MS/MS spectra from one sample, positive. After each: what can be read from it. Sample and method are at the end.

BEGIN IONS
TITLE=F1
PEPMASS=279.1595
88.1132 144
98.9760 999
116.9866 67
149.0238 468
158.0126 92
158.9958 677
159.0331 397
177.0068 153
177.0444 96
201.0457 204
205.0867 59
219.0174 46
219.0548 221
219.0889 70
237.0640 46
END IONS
Likely calcium adduct ion: CaC10H27N2O4+. Observed at 11.3 min.

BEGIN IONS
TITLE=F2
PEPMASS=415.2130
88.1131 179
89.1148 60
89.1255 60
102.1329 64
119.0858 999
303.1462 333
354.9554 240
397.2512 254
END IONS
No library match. Formula: undetermined. Low-mass fragments fit 119.0858 C9H11+, 88.1131 C5H14N+. Observed at 11.3 min.

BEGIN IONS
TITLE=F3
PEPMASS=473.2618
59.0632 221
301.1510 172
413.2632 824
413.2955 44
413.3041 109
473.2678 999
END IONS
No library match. Tentative formulas, best first: C30H37N2OS+, score 0.13. Observed at 11.5 min.

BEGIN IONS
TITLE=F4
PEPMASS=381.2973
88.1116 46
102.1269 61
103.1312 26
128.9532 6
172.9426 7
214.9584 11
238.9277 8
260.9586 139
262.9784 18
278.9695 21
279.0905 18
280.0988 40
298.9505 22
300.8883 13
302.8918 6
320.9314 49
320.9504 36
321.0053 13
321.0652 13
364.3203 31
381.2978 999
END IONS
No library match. Formula: undetermined. Low-mass fragments fit 102.1269 C6H16N+, 88.1116 C5H14N+. Observed at 11.6 min.

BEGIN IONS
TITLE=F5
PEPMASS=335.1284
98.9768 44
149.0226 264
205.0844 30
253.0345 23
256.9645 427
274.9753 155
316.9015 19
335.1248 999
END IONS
Tentative composition C19H20NaO4+. Observed at 12.4 min.

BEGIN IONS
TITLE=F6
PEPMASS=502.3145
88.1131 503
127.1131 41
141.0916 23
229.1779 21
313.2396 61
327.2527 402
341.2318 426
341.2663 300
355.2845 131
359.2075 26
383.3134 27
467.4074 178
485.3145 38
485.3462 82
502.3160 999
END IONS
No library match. Formula: undetermined. Low-mass fragments fit 127.1131 C8H15O+, 88.1131 C5H14N+. Observed at 12.8 min.

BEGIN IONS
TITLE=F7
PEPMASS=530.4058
88.1129 161
95.0866 51 C7H11+
127.1123 103 C8H15O+
327.2510 605 C19H35O4+
341.2310 301 C19H33O5+ (loss of C10H23NO2)
341.2677 465 C20H37O4+ (loss of C9H19NO3)
355.2832 999 C21H39O4+ (loss of C8H17NO3)
369.2280 121
369.2617 780 C21H37O5+ (loss of C8H19NO2)
369.2984 405 C22H41O4+ (loss of C7H15NO3)
495.4349 87
513.3702 44
END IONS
Ion C29H56NO7+, likely [M+NH4]+ of C29H52O7; structure open. Observed at 13.0 min.

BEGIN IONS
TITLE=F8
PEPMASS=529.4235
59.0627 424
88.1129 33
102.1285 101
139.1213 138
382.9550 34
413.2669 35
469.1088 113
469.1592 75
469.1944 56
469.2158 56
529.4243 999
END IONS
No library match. Formula: undetermined. Low-mass fragments fit 102.1285 C6H16N+, 88.1129 C5H14N+. Observed at 13.1 min.

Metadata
Organism: Homo sapiens
Material: vitreous body
Method: positive mode
Clinical group: epiretinal membrane
Data set: Metabolomics Workbench ST000699 - GNPS - Human vitreous amino acid & lipid analysis
Repository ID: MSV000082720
